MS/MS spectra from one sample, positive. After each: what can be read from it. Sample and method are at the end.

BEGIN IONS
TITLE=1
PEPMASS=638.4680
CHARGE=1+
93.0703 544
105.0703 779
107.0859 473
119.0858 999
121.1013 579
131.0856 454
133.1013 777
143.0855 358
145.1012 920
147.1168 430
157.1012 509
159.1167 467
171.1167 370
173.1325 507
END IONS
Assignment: By mass alone: 173.1325 C13H17+, 171.1167 C13H15+, 159.1167 C12H15+, 157.1012 C12H13+, 147.1168 C11H15+, 145.1012 C11H13+, 143.0855 C11H11+, 133.1013 C10H13+, 131.0856 C10H11+, 119.0858 C9H11+, 107.0859 C8H11+, 105.0703 C8H9+, 93.0703 C7H9+. Elutes at 575 s.

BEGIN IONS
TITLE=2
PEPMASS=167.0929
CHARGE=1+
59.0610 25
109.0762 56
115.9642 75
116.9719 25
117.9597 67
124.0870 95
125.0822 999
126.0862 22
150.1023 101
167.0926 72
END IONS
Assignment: By mass alone: 125.0822 C5H9N4+, 124.0870 C6H10N3+, 109.0762 C6H9N2+. Elutes at 600 s.

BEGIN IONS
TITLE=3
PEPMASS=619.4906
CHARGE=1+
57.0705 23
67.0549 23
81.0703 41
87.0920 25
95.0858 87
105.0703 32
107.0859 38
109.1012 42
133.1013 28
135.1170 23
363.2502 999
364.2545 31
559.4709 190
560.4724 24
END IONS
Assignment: By mass alone: 95.0858 C7H11+. Elutes at 604 s.

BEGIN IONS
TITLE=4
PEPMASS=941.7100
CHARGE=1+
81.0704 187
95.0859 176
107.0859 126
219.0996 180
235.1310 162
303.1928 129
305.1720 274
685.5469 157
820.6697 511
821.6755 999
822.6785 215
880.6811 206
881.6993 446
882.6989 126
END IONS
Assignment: By mass alone: 107.0859 C8H11+, 95.0859 C7H11+, 81.0704 C6H9+. Elutes at 614 s.

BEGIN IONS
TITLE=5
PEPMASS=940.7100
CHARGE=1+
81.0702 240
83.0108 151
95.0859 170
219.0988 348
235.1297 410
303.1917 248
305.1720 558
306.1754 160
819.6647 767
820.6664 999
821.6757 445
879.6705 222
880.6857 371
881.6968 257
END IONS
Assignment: By mass alone: 95.0859 C7H11+, 81.0702 C6H9+. Elutes at 614 s.

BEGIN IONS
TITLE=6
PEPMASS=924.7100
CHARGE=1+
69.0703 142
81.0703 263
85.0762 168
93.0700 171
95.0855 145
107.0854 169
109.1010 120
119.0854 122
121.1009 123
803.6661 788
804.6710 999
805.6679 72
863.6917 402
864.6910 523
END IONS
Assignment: By mass alone: 119.0854 C9H11+, 109.1010 C8H13+, 107.0854 C8H11+, 95.0855 C7H11+, 93.0700 C7H9+, 85.0762 C4H9N2+, 81.0703 C6H9+, 69.0703 C5H9+. Elutes at 617 s.

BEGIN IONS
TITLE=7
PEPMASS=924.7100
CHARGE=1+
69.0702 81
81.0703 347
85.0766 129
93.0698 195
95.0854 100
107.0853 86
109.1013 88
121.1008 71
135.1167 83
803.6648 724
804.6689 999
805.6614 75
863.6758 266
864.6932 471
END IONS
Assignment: By mass alone: 135.1167 C10H15+, 109.1013 C8H13+, 107.0853 C8H11+, 95.0854 C7H11+, 93.0698 C7H9+, 85.0766 C4H9N2+, 81.0703 C6H9+, 69.0702 C5H9+. Elutes at 643 s.

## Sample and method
Species: Euphorbiaceae
Mass spectrometer: Q-Exactive Plus
Preparation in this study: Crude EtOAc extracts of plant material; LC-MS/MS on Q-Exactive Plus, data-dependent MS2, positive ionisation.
This injection: method: Q-Exactive Plus, ddMS2, positive mode; extract: ethyl acetate; setting: New Caledonia; material: plant crude extract
Title: New Caledonian Euphorbiaceae part2
Accession: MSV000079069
